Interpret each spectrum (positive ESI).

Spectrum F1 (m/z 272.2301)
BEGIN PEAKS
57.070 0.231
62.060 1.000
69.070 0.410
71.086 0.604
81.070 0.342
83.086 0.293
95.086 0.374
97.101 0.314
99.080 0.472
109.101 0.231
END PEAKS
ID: Composition C16H31O3+; not identified further. What was isolated is the M+1 isotope of that ion. tR 265 s.

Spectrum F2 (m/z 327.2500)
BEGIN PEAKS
81.070 1.000 (C6H9+)
93.070 0.586 (C7H9+)
95.086 0.924 (C7H11+)
107.086 0.576 (C8H11+)
121.101 0.623
125.096 0.618 (C8H13O+)
147.117 0.826 (C11H15+)
165.128 0.700 (C11H17O+)
277.216 0.907 (C18H29O2+ (CH6O2 lost))
295.226 0.708 (C18H31O3+ (CH4O lost))
END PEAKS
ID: Ion C19H35O4+, likely [M+H]+ of C19H34O4; structure open. tR 266 s.

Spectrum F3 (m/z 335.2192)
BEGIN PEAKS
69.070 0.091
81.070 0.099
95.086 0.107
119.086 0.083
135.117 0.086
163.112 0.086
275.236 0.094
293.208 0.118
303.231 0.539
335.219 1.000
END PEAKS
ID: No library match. Tentative formulas, best first: C18H32NaO4+ (96% of fragment height). Small ions: 135.117 C10H15+, 119.086 C9H11+, 95.086 C7H11+, 81.070 C6H9+, 69.070 C5H9+. tR 267 s.

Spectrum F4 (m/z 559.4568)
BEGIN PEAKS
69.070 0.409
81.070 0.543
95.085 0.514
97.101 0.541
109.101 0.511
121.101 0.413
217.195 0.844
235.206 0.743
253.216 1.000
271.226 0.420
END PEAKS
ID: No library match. Tentative formulas, best first: C32H63O7+ (100% of fragment height). Top candidate: [M+H]+ of C32H62O7. Assuming C32H63O7+: assigned ions: 271.226 C16H31O3+, 253.216 C16H29O2+, 235.206 C16H27O+, 217.195 C16H25+, 109.101 C8H13+, 97.101 C7H13+, 95.085 C7H11+, 81.070 C6H9+, 69.070 C5H9+. tR 268 s.

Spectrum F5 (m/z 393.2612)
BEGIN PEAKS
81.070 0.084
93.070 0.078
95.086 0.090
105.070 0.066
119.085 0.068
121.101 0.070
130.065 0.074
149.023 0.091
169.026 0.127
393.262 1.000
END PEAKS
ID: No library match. No formula scored well. Small ions: 130.065 C9H8N+, 119.085 C9H11+, 105.070 C8H9+, 95.086 C7H11+, 93.070 C7H9+, 81.070 C6H9+. tR 269 s.

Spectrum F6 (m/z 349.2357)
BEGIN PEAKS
67.055 0.086 (C5H7+)
79.054 0.043 (C6H7+)
81.070 0.058 (C6H9+)
91.054 0.047 (C7H7+)
93.070 0.055 (C7H9+)
95.086 0.056 (C7H11+)
99.044 0.050 (C5H7O2+)
113.060 0.059 (C6H9O2+)
131.085 0.049 (C10H11+)
349.235 1.000 (precursor)
END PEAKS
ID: Ion formula probably C19H34NaO4+. Likely class: Fatty Acyls. This ion alone may not settle the call. tR 269 s.

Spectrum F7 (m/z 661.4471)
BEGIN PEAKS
75.044 0.989 (C3H7O2+)
89.060 0.291
105.070 0.136 (C8H9+)
109.101 1.000 (C8H13+)
119.086 0.161 (C9H11+)
133.101 0.172 (C10H13+)
137.096 0.172 (C9H13O+)
145.101 0.147 (C11H13+)
221.153 0.177 (C14H21O2+)
435.345 0.160 (C27H47O4+)
END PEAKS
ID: [M+H]+ of C42H60O6; a weak lead is CCOOC1CC(C)(C)C(=C=CC(C)=CC=CC(C)=CC=CC=C(C)C=CC=C(C)C(=O)CC23OC2(C)CC(O)CC3(C)C)C(C)(O)C1 or something close to it. tR 269 s.
Chance of each structure for C42H60O6 [M+H]+: CC(=O)OC1CC(C)(C)C(=CCC(C)=CC=CC(C)=CC=CC=C(C)C=CC=C(C)C(=O)CC23OC2(C)CC(O)CC3(C)C)C(C)(O)C1, p=26%; CCOOC1CC(C)(C)C(=C=CC(C)=CC=CC(C)=CC=CC=C(C)C=CC=C(C)C(=O)CC23OC2(C)CC(O)CC3(C)C)C(C)(O)C1, p=3%; other, p=71%

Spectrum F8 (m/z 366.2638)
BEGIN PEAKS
57.070 0.583 (C4H9+)
71.086 0.491 (C5H11+)
73.029 1.000 (C3H5O2+)
79.054 0.148 (C6H7+)
81.070 0.202 (C6H9+)
85.101 0.309 (C6H13+)
91.054 0.148 (C7H7+)
93.070 0.169 (C7H9+)
105.001 0.250
106.996 0.646
END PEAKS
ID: Ion formula probably C21H36NO4+. tR 270 s.

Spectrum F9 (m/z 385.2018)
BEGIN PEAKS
95.010 0.061 (C3H4NaO2+)
144.993 0.416 (C3H6NaO3S+)
263.198 0.082 (C15H28NaO2+)
313.180 1.000 (C15H30NaO3S+ (C3H4O2 lost))
314.184 0.070
385.202 0.408 (precursor)
END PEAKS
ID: Ion formula probably C18H34NaO5S+. tR 270 s.
Chance of each structure for C18H34O5S [M+Na]+: CCCCCCCCCCCCOC(=O)CCS(=O)CCC(=O)O (in silico), p=13%; other, p=87%

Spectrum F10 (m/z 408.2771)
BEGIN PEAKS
55.018 0.088 (C3H3O+)
57.070 0.484 (C4H9+)
71.086 0.472 (C5H11+)
73.029 1.000 (C3H5O2+)
85.101 0.359 (C6H13+)
105.001 0.771 (C3H5O2S+)
166.975 0.165
177.022 0.312 (C6H9O4S+)
241.216 0.141 (C15H29O2+)
363.220 0.202 (C18H35O5S+ (C2H7N lost))
END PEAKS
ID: Ion formula probably C20H42NO5S+. tR 271 s.

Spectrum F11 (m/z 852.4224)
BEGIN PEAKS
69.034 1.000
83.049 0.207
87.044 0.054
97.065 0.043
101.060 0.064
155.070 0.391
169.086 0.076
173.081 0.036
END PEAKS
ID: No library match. No formula scored well. Small ions: 87.044 C4H7O2+, 69.034 C4H5O+. tR 271 s.

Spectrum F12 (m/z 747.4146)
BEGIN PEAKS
144.993 0.182 (C3H6NaO3S+)
263.197 0.058 (C15H28NaO2+)
313.180 0.646
314.183 0.033
385.202 1.000
386.205 0.061
END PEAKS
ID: Ion formula probably C36H68NaO10S2+. tR 272 s.

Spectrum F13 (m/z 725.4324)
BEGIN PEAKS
57.070 0.479 (C4H9+)
71.086 0.432 (C5H11+)
73.029 1.000 (C3H5O2+)
85.101 0.340 (C6H13+)
105.001 0.652 (C3H5O2S+)
109.101 0.199 (C8H13+)
166.975 0.220
177.022 0.312 (C6H9O4S+)
241.217 0.155 (C15H29O2+)
363.220 0.209 (C18H35O5S+)
END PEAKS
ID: Ion formula probably C36H69O10S2+. This ion alone may not settle the call. tR 272 s.

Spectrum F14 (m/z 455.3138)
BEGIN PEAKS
69.070 0.087 (C5H9+)
81.070 0.134 (C6H9+)
93.070 0.078 (C7H9+)
95.086 0.166 (C7H11+)
107.085 0.107 (C8H11+)
109.101 0.113 (C8H13+)
121.101 0.111
133.101 0.078 (C10H13+)
437.294 0.076
455.313 1.000 (precursor)
END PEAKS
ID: Ion C27H44NaO4+, likely [M+Na]+ of C27H44O4; structure open. tR 274 s.
Chance of each structure for C27H44O4 [M+Na]+: Calcitetrol, C=C1C(=CC=C2CCCC3(C)C2CCC3C(C)CCC(O)C(C)(C)O)CC(O)CC1O, p=47%; other, p=53%

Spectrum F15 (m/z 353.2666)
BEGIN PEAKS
59.061 0.189
71.086 0.076 (C5H11+)
81.070 0.116 (C6H9+)
95.086 0.153 (C7H11+)
109.101 0.092 (C8H13+)
123.117 0.074 (C9H15+)
165.127 0.165 (C11H17O+)
317.247 0.106 (C21H33O2+ (2 H2O lost))
335.258 0.109 (C21H35O3+ (H2O lost))
353.267 1.000 (precursor)
END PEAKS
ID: Ion C21H37O4+, likely [M+H]+ of C21H36O4; structure open. tR 276 s.

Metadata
Source given for the study: environmental samples
Instrument: Q Exactive
Preparation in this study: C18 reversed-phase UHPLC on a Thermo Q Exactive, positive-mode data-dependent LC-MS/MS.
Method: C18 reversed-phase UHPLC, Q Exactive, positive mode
Title: EMP 500 Metabolomics
Keywords: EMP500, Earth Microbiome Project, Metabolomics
